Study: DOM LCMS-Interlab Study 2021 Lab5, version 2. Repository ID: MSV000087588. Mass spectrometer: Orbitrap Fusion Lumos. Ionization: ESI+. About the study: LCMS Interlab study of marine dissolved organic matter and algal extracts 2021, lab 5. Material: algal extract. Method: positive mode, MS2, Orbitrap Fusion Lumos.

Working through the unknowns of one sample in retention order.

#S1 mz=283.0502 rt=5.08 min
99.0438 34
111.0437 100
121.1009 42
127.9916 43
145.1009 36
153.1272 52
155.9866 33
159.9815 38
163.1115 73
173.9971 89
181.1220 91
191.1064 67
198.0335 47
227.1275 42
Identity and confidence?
Unassigned.

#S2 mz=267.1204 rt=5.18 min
97.0646 3 C6H9O+ (loss of C6H11NaO4)
99.0438 2 C5H7O2+ (loss of C7H13NaO3)
107.0854 2 C8H11+ (loss of C4H9NaO5)
123.0803 3 C8H11O+ (loss of C4H9NaO4)
125.0596 4 C7H9O2+ (loss of C5H11NaO3)
149.0960 3 C10H13O+ (loss of C2H7NaO4)
163.1116 2 C11H15O+ (loss of CH5NaO4)
167.1066 3 C10H15O2+ (loss of C2H5NaO3)
191.1065 3 C12H15O2+ (loss of H5NaO3)
207.1377 2
209.1170 15 C12H17O3+ (loss of H3NaO2)
231.1376 2
249.1483 5
267.1201 100 C12H20NaO5+ (precursor)
Annotation?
Likely formula C12H20O5 ([M+Na]+, ion C12H20NaO5+). Confidence 0.85.

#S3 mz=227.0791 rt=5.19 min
55.0541 27 C4H7+ (loss of C7H5N2NaO2)
67.0539 33 C5H7+ (loss of C6H5N2NaO2)
69.0696 30 C5H9+ (loss of C6H3N2NaO2)
79.0539 56 C6H7+ (loss of C5H5N2NaO2)
81.0695 46 C6H9+ (loss of C5H3N2NaO2)
93.0696 72 C7H9+ (loss of C4H3N2NaO2)
95.0852 36 C7H11+ (loss of C4HN2NaO2)
107.0852 35 C8H11+ (loss of C3HN2NaO2)
121.1009 100
135.1166 46
139.1115 25
145.1009 36
163.1115 53
227.0793 23 C11H12N2NaO2+ (precursor)
Annotation?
Likely formula C11H12N2O2 ([M+Na]+, ion C11H12N2NaO2+). This ion alone may not settle the call. Confidence 0.76.

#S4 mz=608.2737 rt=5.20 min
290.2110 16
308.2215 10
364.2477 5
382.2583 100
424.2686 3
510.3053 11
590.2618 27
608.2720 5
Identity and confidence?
Formula candidates: C27H48NO10P2+ (100% of fragment height); C27H46NO12S+ (100% of fragment height). If right, neutral C27H47NO10P2, [M+H]+. Under C27H48NO10P2+: main product ions: 590.2618 C27H46NO9P2+, 382.2583 C21H36NO5+, 364.2477 C21H34NO4+, 308.2215 C18H30NO3+, 290.2110 C18H28NO2+. Neutral losses: H2O to 590.2618.

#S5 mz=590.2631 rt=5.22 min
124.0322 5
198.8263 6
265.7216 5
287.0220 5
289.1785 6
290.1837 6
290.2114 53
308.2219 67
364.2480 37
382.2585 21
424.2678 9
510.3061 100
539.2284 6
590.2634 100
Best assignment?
Formula candidates: C27H44NO11S+ (72% of fragment height). Under C27H44NO11S+: assigned ions: 510.3061 C27H44NO8+, 424.2678 C23H38NO6+, 382.2585 C21H36NO5+, 364.2480 C21H34NO4+, 308.2219 C18H30NO3+, 290.2114 C18H28NO2+, 289.1785 C18H25O3+, 287.0220 C11H11O7S+. Neutral losses: SO3 to 510.3061.

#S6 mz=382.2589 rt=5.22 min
109.1009 2 C8H13+
181.1214 4 C11H17O2+
203.1277 3 C10H19O4+ (loss of C11H17NO)
236.1390 3
237.1091 2
290.2106 24 C18H28NO2+ (loss of C3H8O3)
308.2213 16 C18H30NO3+ (loss of C3H6O2)
319.0676 4
346.1987 2
347.1480 2
364.2118 3
364.2473 8 C21H34NO4+ (loss of H2O)
365.1598 2
382.2582 100 C21H36NO5+ (precursor)
Annotation?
Best ion formula, uncertain: C21H36NO5+. This scan alone may not settle the call. Confidence 0.79.

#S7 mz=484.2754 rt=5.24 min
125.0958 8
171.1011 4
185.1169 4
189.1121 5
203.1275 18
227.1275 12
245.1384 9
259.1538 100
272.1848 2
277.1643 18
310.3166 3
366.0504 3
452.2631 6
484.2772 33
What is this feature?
Formula candidates: C21H42NO11+ (78% of fragment height). Under C21H42NO11+: assigned ions: 277.1643 C13H25O6+, 259.1538 C13H23O5+, 245.1384 C12H21O5+, 227.1275 C12H19O4+, 203.1275 C10H19O4+, 189.1121 C9H17O4+, 185.1169 C10H17O3+, 171.1011 C9H15O3+, 125.0958 C8H13O+.

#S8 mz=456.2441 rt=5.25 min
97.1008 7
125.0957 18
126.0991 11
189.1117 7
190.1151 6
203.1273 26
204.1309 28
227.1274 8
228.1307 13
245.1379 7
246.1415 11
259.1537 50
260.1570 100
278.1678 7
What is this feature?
Likely formula C19H34O11 ([M+NH4]+, ion C19H38NO11+).

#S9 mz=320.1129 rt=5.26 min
158.0598 4
186.0547 9 C11H8NO2+ (loss of C5H10O4)
190.0858 3
190.1587 6
218.0809 5 C12H12NO3+ (loss of C4H6O3)
232.0965 8 C13H14NO3+ (loss of C3H4O3)
260.0915 100 C14H14NO4+ (loss of C2H4O2)
260.2007 4
274.1798 2
288.0863 8 C15H14NO5+ (loss of CH4O)
288.1956 16
302.1749 10
302.2112 8
320.1132 2 C16H18NO6+ (precursor)
What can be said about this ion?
Likely formula C16H17NO6 ([M+H]+, ion C16H18NO6+). Confidence 0.88.

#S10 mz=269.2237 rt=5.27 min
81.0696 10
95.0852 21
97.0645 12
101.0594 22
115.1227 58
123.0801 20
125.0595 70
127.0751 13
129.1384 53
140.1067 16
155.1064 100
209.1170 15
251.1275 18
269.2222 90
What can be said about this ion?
Low-mass fragments fit 155.1064 C9H15O2+, 140.1067 C8H14NO+, 129.1384 C7H17N2+, 127.0751 C7H11O2+, 125.0595 C7H9O2+, 123.0801 C8H11O+, 115.1227 C6H15N2+, 101.0594 C5H9O2+, 97.0645 C6H9O+, 95.0852 C7H11+, 81.0696 C6H9+.

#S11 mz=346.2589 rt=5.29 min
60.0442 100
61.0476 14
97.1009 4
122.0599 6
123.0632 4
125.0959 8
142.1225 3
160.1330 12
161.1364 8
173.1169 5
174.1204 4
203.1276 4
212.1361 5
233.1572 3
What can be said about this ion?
Formula candidates: C18H36NO5+ (62% of fragment height). Low-mass fragments fit 160.1330 C8H18NO2+, 125.0959 C8H13O+, 122.0599 C7H8NO+, 60.0442 C2H6NO+.

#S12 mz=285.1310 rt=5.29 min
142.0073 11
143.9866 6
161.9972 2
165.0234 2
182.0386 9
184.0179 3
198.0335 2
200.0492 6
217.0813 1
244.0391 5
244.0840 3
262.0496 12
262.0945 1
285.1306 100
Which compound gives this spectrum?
Best ion formula, uncertain: C12H22NaO6+. This ion alone may not settle the call.

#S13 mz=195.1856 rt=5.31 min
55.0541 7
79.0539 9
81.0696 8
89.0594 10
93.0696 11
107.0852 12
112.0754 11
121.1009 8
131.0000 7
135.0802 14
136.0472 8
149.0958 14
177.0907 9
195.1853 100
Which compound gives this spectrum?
Best ion formula, uncertain: C12H23N2+. The call may need more than this one scan.

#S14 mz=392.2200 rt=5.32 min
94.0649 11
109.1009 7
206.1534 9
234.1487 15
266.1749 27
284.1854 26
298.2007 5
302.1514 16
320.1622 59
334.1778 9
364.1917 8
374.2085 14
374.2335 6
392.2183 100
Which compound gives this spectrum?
Neutral losses: H2O to 374.2085. Low-mass fragments fit 109.1009 C8H13+, 94.0649 C6H8N+.

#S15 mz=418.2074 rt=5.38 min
84.0441 9 C4H6NO+
86.0960 10 C5H12N+
126.0547 18 C6H8NO2+
138.0547 100 C7H8NO2+
144.0653 19 C6H10NO3+
146.1172 11 C7H16NO2+
147.1207 5
163.0750 7 C10H11O2+
168.0653 33 C8H10NO3+
172.1332 5 C9H18NO2+
186.0397 5 C7H8NO5+
186.0758 33 C8H12NO4+
218.0653 6 C8H12NO6+
400.2509 4
What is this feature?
Likely formula C19H31NO9 ([M+H]+, ion C19H32NO9+). Confidence 0.73.

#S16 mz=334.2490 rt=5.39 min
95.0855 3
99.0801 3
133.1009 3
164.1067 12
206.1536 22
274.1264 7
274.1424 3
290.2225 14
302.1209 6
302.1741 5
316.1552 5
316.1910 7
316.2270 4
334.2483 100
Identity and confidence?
Formula candidates: C19H32N3O2+ (57% of fragment height). Low-mass fragments fit 164.1067 C10H14NO+, 133.1009 C10H13+, 99.0801 C6H11O+, 95.0855 C7H11+.

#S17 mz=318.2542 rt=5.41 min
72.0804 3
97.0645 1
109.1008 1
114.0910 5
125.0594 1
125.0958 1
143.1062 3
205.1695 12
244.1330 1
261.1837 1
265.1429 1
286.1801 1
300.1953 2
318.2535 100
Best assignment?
Formula candidates: C19H32N3O+ (57% of fragment height). Low-mass fragments fit 125.0958 C8H13O+, 114.0910 C6H12NO+, 109.1008 C8H13+, 97.0645 C6H9O+, 72.0804 C4H10N+.

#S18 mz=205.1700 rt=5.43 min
91.0538 3 C7H7+ (loss of C6H14N2)
93.0694 2 C7H9+ (loss of C6H12N2)
105.0695 3 C8H9+ (loss of C5H12N2)
107.0852 2 C8H11+ (loss of C5H10N2)
121.0643 2
121.1008 2 C9H13+ (loss of C4H8N2)
131.0852 4 C10H11+ (loss of C3H10N2)
145.1008 6 C11H13+ (loss of C2H8N2)
148.0991 18 C9H12N2+•
159.1165 3 C12H15+ (loss of CH6N2)
163.1113 3
177.1271 2
187.1112 4
205.1695 100 C13H21N2+ (precursor)
What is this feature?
Likely formula C13H20N2 ([M+H]+, ion C13H21N2+). Confidence 0.84.

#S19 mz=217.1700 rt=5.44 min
67.0539 2 C5H7+ (loss of C9H14N2)
69.0695 2 C5H9+ (loss of C9H12N2)
93.0695 2 C7H9+ (loss of C7H12N2)
105.0697 2 C8H9+ (loss of C6H12N2)
114.9711 2
133.1011 2 C10H13+ (loss of C4H8N2)
143.0851 2 C11H11+ (loss of C3H10N2)
157.1008 3 C12H13+ (loss of C2H8N2)
160.0992 12 C10H12N2+•
171.1165 2 C13H15+ (loss of CH6N2)
189.0909 2
199.1112 2
199.1514 3
217.1695 100 C14H21N2+ (precursor)
Best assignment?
Likely formula C14H20N2 ([M+H]+, ion C14H21N2+). Confidence 0.81.

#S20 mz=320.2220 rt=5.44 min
69.0696 1
109.1011 1
146.0963 1
162.0914 1
192.0654 2 C10H10NO3+ (loss of C9H20)
242.1904 1 C17H24N+ (loss of C2H6O3)
255.8808 1
260.1277 1
270.1855 10 C18H24NO+ (loss of CH6O2)
288.1231 2
288.1960 8 C18H26NO2+ (loss of CH4O)
302.1756 3
302.2118 20 C19H28NO2+ (loss of H2O)
320.2222 100 C19H30NO3+ (precursor)
What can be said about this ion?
Likely formula C19H29NO3 ([M+H]+, ion C19H30NO3+). Confidence 0.75.

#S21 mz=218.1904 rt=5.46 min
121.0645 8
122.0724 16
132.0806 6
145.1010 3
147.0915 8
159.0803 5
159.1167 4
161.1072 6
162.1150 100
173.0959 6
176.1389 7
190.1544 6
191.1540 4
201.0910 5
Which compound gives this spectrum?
Low-mass fragments fit 132.0806 C9H10N+.

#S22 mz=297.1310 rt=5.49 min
57.0334 15 C3H5O+
109.1010 23 C8H13+ (loss of C5H9NaO6)
112.1118 13
117.0544 100 C5H9O3+ (loss of C8H13NaO3)
126.1275 11
139.0751 28 C8H11O2+ (loss of C5H11NaO4)
152.0705 9
167.0701 58 C9H11O3+ (loss of C4H11NaO3)
177.1272 23 C12H17O+ (loss of CH5NaO5)
195.1378 77 C12H19O2+ (loss of CH3NaO4)
223.1325 10 C13H19O3+ (loss of H3NaO3)
247.1441 9
265.1049 12 C12H18NaO5+ (loss of CH4O)
297.1310 62 C13H22NaO6+ (precursor)
What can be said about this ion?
Best ion formula, uncertain: C13H22NaO6+. The call may need more than this one scan. Confidence 0.61.

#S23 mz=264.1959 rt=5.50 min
70.0285 5 C3H4NO+ (loss of C13H22O)
150.1275 5 C10H16N+ (loss of C6H10O2)
164.1433 3 C11H18N+ (loss of C5H8O2)
171.0551 8
176.0898 6
191.0699 3
195.0915 7
204.1018 2
204.1745 9 C14H22N+ (loss of C2H4O2)
218.1902 20 C15H24N+ (loss of CH2O2)
232.1693 21 C15H22NO+ (loss of CH4O)
246.1487 4
246.1851 24 C16H24NO+ (loss of H2O)
264.1957 100 C16H26NO2+ (precursor)
What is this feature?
Likely formula C16H25NO2 ([M+H]+, ion C16H26NO2+). Confidence 0.82.
Structure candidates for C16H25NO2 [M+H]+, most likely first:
Lycodoline, CC1CC2CC(=O)C3CCCN4CCCC2(O)C34C1, p=15%
Fawcettimine, CC1CC2CC(=O)C3CCCN4CCCC23C4(O)C1, p=11%
CC1CCC2(O)N3CCCC4C(=O)CC1C42CCC3, p=4%
CC1CC2CC3OC24C(O)CCN2CCCC3C24C1, p=3%
none of these, p=67%

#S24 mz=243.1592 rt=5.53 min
72.0441 5
81.0696 12 C6H9+ (loss of C7H14O4)
89.0343 8
105.0696 5 C8H9+ (loss of C5H14O4)
106.0649 5
123.0803 6 C8H11O+ (loss of C5H12O3)
123.1167 8 C9H15+ (loss of C4H8O4)
133.1011 5 C10H13+ (loss of C3H10O4)
147.0997 5
149.0959 9 C10H13O+ (loss of C3H10O3)
150.0993 8
185.0922 9
187.0945 7
243.1575 100 C13H23O4+ (precursor)
Which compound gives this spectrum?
Best ion formula, uncertain: C13H23O4+. Confidence 0.65.

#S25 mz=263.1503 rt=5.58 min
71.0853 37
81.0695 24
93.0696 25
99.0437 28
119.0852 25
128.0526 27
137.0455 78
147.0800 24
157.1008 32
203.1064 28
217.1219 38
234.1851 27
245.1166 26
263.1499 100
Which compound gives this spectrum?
Low-mass fragments fit 157.1008 C12H13+, 137.0455 C5H5N4O+, 119.0852 C9H11+, 99.0437 C5H7O2+, 93.0696 C7H9+, 81.0695 C6H9+, 71.0853 C5H11+.

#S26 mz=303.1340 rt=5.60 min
180.8879 7
183.1165 5 C14H15+ (loss of C2H4N2O4)
208.8828 48
226.8934 39
229.1332 22 C14H17N2O+ (loss of C2H2O3)
239.0587 6
257.0694 7
257.1283 100 C15H17N2O2+ (loss of CH2O2)
257.1534 8
280.8676 16
285.0869 8
285.1234 11 C16H17N2O3+ (loss of H2O)
285.1487 8
303.1337 20 C16H19N2O4+ (precursor)
Best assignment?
Best ion formula, uncertain: C16H19N2O4+. Confidence 0.65.

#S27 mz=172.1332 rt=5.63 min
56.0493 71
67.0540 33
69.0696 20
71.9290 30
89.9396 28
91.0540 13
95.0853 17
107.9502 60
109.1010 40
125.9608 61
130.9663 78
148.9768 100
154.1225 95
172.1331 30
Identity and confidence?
Likely formula C9H17NO2 ([M+H]+, ion C9H18NO2+). Much of the strong signal is not assigned to this ion.

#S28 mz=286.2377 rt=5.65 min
81.0695 16 C6H9+
107.0852 14 C8H11+ (loss of C8H21NO3)
109.1009 17 C8H13+ (loss of C8H19NO3)
114.1274 72 C7H16N+ (loss of C9H16O3)
115.1308 61
119.0855 9 C9H11+ (loss of C7H21NO3)
145.1010 10 C11H13+ (loss of C5H19NO3)
154.1224 38 C9H16NO+ (loss of C7H16O2)
155.1258 43
172.1330 78 C9H18NO2+ (loss of C7H14O)
173.1364 100
175.0751 11
227.1063 10
269.1540 12
What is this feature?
The ion is C16H32NO3+. This scan alone may not settle the call. Confidence 0.97.

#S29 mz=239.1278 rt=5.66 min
71.0852 29 C5H11+ (loss of C8H8O4)
95.0852 42 C7H11+ (loss of C6H8O4)
97.0644 79 C6H9O+ (loss of C7H10O3)
113.0594 45 C6H9O2+ (loss of C7H10O2)
119.0852 30 C9H11+ (loss of C4H8O4)
123.0438 31 C7H7O2+ (loss of C6H12O2)
125.0594 38 C7H9O2+ (loss of C6H10O2)
127.1115 31 C8H15O+ (loss of C5H4O3)
137.0958 31 C9H13O+ (loss of C4H6O3)
182.0835 33
193.1584 100
221.1532 84
221.2008 52
239.1268 42 C13H19O4+ (precursor)
What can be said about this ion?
Best ion formula, uncertain: C13H19O4+. Confidence 0.79.
